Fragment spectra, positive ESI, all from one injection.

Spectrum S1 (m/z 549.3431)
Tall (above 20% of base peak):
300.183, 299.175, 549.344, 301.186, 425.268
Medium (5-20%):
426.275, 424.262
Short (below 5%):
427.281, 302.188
Ion C32H45N4O4+, likely [M+H]+ of C32H44N4O4; structure open. This scan alone may not settle the call. Observed at 4.6 min.

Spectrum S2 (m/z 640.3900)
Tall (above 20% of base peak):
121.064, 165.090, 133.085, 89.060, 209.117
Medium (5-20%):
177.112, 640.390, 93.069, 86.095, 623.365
Assigned ions: 165.090 C10H13O2+, 121.064 C8H9O+. Likely OCCOCCOCCOCCOCCOCCOCCOCCOCCOCCOCCOCCOc1ccccc1 (C30H54O13, [M+NH4]+). Observed at 4.6 min.
Chance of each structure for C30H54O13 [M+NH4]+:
  OCCOCCOCCOCCOCCOCCOCCOCCOCCOCCOCCOCCOc1ccccc1, p=0.73
  none of these, p=0.27

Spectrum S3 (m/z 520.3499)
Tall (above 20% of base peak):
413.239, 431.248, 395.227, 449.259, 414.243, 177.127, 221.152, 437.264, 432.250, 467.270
Peaks explained: 395.227 C18H35O9+, 177.127 C12H17O+. Ion formula probably C26H50NO9+. Observed at 5.6 min.

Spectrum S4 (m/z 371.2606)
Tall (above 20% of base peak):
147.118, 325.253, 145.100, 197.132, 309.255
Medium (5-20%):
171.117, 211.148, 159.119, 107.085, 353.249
Losses from the precursor: H2O to 353.249, CH2O2 to 325.253. Fragments: 325.253 C23H33O+, 197.132 C15H17+, 145.100 C11H13+. Composition C24H35O3+; not identified further. Class: Steroids and steroid derivatives. Observed at 5.7 min.
Chance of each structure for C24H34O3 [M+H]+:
  CC(CCC(=O)O)C1CCC2C3C=CC4C=CCCC4(C)C3CC(=O)C12C (in silico), p=0.10
  3-Oxo-5beta-chola-8(14),11-dien-24-oic Acid, CC(CCC(=O)O)C1CCC2=C3CCC4CC(=O)CCC4(C)C3C=CC21C, p=0.04
  none of these, p=0.86

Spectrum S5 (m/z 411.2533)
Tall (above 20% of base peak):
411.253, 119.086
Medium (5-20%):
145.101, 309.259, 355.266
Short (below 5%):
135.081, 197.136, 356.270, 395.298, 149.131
Fragment formulas: 309.259 C23H33+, 145.101 C11H13+, 135.081 C9H11O+, 119.086 C9H11+. [M+Na]+ of C24H36O4; best candidate, uncertain: 3,12-Diketocholanic acid, CC(CCC(=O)O)C1CCC2C3CCC4CC(=O)CCC4(C)C3CC(=O)C12C. Observed at 5.7 min.
Chance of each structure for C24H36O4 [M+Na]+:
  3,12-Diketocholanic acid, CC(CCC(=O)O)C1CCC2C3CCC4CC(=O)CCC4(C)C3CC(=O)C12C, p=0.53
  3,7-Diketocholanic acid, CC(CCC(=O)O)C1CCC2C3C(=O)CC4CC(=O)CCC4(C)C3CCC12C, p=0.11
  3,6-Diketocholanic acid, CC(CCC(=O)O)C1CCC2C3CC(=O)C4CC(=O)CCC4(C)C3CCC12C, p=0.09
  none of these, p=0.27

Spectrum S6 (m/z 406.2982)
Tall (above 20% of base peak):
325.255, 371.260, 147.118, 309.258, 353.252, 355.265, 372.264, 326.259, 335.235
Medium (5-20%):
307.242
Losses from the precursor: H2O + NH3 to 371.260. Ion C24H40NO4+, likely [M+NH4]+ of C24H36O4; structure open. Class: Steroids and steroid derivatives. Observed at 5.7 min.
Chance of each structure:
  3,12-Diketocholanic acid, CC(CCC(=O)O)C1CCC2C3CCC4CC(=O)CCC4(C)C3CC(=O)C12C as [M+NH4]+, p=0.49
  CC(CCC(N)=O)C1CCC2C3C(O)CC4CC(O)CCC4(C)C3CC(=O)C12C as [M+H]+, p=0.04
  7,12-Dioxo-5beta-cholan-24-oic acid, CC(CCC(=O)O)C1CCC2C3C(=O)CC4CCCCC4(C)C3CC(=O)C12C as [M+NH4]+, p=0.03
  none of these, p=0.44

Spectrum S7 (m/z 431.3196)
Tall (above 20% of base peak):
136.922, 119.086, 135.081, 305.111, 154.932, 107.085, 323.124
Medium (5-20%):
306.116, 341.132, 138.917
Ion formula probably C27H43O4+. This scan alone may not settle the call. Much of the strong signal is not assigned to this ion. Observed at 5.7 min.

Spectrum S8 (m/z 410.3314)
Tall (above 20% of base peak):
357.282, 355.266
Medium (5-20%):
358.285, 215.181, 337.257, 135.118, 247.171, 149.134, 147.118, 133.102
Small ions: 133.102 C10H13+. Formula: undetermined. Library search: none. Observed at 5.9 min.

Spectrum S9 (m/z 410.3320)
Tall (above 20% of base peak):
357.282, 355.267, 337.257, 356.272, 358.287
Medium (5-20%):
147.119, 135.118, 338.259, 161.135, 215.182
Formula: undetermined. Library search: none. Observed at 5.9 min.

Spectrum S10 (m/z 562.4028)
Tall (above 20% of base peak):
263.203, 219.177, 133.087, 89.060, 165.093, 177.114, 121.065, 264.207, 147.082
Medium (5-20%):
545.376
Losses from the precursor: NH3 to 545.376. Small ions: 121.065 C8H9O+, 89.060 C4H9O2+. Possible markers: 89.060 (polyethylene glycol unit). Formula: undetermined. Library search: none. Observed at 6.4 min.

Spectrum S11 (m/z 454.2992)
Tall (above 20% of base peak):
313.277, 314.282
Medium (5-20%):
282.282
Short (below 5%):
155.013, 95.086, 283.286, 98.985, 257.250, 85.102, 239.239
Composition C22H42N2NaO6+; not identified further. What was isolated is the M+1 isotope of that ion. Observed at 6.4 min.

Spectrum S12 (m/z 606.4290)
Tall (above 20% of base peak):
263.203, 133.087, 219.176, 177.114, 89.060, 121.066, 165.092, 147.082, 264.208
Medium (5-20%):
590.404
Small ions: 89.060 C4H9O2+. Possible markers: 89.060 (polyethylene glycol unit). Formula: undetermined. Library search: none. Observed at 6.4 min.

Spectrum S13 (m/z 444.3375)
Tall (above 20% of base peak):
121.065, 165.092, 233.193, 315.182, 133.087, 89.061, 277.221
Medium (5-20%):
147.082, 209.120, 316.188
Small ions: 121.065 C8H9O+, 89.061 C4H9O2+. Possible markers: 89.061 (polyethylene glycol unit). Formula: undetermined. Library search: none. Observed at 6.8 min.

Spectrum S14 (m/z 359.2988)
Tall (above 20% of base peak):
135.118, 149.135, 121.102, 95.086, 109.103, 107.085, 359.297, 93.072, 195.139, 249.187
Small ions: 121.102 C9H13+, 95.086 C7H11+. Formula: undetermined. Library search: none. Observed at 6.8 min.

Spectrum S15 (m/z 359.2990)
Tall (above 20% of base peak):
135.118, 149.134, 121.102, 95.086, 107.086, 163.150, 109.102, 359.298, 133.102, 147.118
Small ions: 147.118 C11H15+, 135.118 C10H15+, 121.102 C9H13+, 109.102 C8H13+, 107.086 C8H11+, 95.086 C7H11+. Formula: undetermined. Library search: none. Observed at 6.8 min.

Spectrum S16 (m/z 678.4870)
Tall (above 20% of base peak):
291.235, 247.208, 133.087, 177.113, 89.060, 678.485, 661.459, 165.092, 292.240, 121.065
Losses from the precursor: NH3 to 661.459. Small ions: 89.060 C4H9O2+. Possible markers: 89.060 (polyethylene glycol unit). Formula: undetermined. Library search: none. Observed at 6.9 min.

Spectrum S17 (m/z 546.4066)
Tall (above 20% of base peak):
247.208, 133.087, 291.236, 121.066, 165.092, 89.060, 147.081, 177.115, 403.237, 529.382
Small ions: 121.066 C8H9O+, 89.060 C4H9O2+. Possible markers: 89.060 (polyethylene glycol unit). Formula: undetermined. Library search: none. Observed at 7.0 min.

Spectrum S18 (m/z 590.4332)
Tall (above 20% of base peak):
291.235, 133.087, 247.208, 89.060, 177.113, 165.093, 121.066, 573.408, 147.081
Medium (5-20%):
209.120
Losses from the precursor: NH3 to 573.408. Main product ions: 147.081 C10H11O+, 121.066 C8H9O+. Composition C31H60NO9+; not identified further. Observed at 7.0 min.

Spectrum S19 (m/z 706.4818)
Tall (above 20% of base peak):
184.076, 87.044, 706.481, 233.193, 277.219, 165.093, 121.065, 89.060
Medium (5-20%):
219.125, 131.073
Small ions: 121.065 C8H9O+, 89.060 C4H9O2+, 87.044 C4H7O2+. Possible markers: 89.060 (polyethylene glycol unit). Formula: undetermined. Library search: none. Observed at 7.1 min.

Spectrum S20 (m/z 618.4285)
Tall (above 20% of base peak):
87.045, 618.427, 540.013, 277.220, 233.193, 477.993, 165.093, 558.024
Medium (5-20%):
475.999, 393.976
Small ions: 87.045 C4H7O2+. Formula: undetermined. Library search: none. Observed at 7.1 min.

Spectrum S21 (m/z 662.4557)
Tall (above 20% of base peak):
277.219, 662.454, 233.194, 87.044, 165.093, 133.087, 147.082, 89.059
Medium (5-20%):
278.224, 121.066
Small ions: 121.066 C8H9O+, 89.059 C4H9O2+, 87.044 C4H7O2+. Possible markers: 89.059 (polyethylene glycol unit). Formula: undetermined. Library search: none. Observed at 7.2 min.

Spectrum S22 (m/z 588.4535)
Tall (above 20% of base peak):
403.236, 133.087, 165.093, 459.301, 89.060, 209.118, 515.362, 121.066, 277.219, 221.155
Composition C32H62NO8+; not identified further. Observed at 7.8 min.

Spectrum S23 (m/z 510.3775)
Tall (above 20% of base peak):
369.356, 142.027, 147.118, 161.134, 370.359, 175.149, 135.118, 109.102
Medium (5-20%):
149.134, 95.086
Losses from the precursor: C2H8NO4P to 369.356. Small ions: 147.118 C11H15+, 109.102 C8H13+, 95.086 C7H11+. Formula: undetermined. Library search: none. Observed at 7.9 min.

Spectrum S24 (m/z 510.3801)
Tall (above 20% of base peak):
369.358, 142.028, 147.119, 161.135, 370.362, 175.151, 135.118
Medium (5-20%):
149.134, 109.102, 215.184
Losses from the precursor: C2H8NO4P to 369.358. Formula: undetermined. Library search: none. Observed at 7.9 min.

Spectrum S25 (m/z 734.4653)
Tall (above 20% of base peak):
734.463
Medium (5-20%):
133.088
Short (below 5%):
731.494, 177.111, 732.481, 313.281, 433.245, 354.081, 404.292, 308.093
Ion formula probably C44H64NO8+. Another ion of the same compound would help confirm this. Observed at 8.0 min.

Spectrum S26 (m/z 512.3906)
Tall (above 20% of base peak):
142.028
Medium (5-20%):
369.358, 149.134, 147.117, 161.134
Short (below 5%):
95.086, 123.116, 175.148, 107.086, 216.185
Peaks explained: 147.117 C11H15+, 95.086 C7H11+. Ion C29H55NO4P+, likely [M+H]+ of C29H54NO4P; structure open. Observed at 8.2 min.
Chance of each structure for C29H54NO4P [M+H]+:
  CC(C)CCCC(C)C1CCC2C3CCC4CC(OP(=O)(O)OCCN)CCC4(C)C3CCC12C (in silico), p=0.16
  none of these, p=0.84

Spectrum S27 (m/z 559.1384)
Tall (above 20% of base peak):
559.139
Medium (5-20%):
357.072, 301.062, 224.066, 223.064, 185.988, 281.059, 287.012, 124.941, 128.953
Likely siloxane background ion. This scan alone may not settle the call. Observed at 8.3 min.

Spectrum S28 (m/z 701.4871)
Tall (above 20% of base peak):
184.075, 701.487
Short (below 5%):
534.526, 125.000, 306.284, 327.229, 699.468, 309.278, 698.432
Candidate ion formulas, none certain: C37H70N2O8P+ (84% of fragment height). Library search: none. Observed at 8.3 min.

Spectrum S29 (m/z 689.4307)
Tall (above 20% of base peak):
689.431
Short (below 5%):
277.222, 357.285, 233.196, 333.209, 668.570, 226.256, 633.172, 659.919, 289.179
Formula: undetermined. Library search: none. Observed at 8.8 min.

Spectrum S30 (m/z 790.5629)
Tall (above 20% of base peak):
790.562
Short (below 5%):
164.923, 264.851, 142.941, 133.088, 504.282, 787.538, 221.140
Ion formula probably C42H81NO10P+. This scan alone may not settle the call. Observed at 9.1 min.

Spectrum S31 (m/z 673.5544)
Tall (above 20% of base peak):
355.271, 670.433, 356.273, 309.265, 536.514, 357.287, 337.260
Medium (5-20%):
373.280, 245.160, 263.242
Formula: undetermined. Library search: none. Observed at 9.3 min.

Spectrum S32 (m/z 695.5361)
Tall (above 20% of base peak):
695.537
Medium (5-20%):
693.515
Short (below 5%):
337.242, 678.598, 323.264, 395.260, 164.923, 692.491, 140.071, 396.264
Small ions: 140.071 C7H10NO2+. Candidate ion formulas, none certain: C43H71N2O5+ (65% of fragment height). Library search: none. Observed at 9.4 min.

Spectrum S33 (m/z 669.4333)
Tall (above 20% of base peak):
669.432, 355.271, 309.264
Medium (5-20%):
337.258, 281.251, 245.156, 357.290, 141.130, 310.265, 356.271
Formula: undetermined. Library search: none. Observed at 9.4 min.

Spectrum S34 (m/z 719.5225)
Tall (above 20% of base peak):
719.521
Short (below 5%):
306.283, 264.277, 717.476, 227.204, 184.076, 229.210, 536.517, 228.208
Composition C44H72NaO6+; not identified further. Another ion of the same compound would help confirm this. Observed at 9.5 min.

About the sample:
Sample origin: Homo sapiens
Acquired on: maXis
Study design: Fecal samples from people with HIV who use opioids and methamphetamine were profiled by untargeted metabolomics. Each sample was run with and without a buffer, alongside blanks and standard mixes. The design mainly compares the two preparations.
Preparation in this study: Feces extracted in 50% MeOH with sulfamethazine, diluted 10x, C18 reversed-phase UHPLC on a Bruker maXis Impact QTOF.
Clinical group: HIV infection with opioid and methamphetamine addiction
Method: C18 RP-UHPLC, Bruker maXis Impact
Treatment: with buffer
Extract: 50% methanol
Material: feces
Study: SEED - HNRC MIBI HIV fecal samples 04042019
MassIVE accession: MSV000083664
